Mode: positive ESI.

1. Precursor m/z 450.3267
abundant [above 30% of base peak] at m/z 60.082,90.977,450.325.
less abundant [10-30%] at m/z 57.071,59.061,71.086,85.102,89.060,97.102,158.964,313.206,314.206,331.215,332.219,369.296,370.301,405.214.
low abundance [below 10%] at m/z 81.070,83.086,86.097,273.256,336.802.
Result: Small ions: 97.102 C7H13+, 89.060 C4H9O2+, 86.097 C5H12N+, 85.102 C6H13+, 83.086 C6H11+, 81.070 C6H9+, 71.086 C5H11+, 59.061 C2H7N2+, 57.071 C4H9+. Often a marker: 89.060 (polyethylene glycol unit); isomers are possible. Formula: undetermined. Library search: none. RT 2206 s.

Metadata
Sample origin: Bathymodiolus gladius
Mass spectrometer: Q Exactive
Preparation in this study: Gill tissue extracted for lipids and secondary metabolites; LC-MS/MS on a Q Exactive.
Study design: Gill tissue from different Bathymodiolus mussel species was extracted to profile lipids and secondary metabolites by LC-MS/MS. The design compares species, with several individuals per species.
Material: gill tissue
Dataset: Bathymodiolus comp
Tags: metabolomics
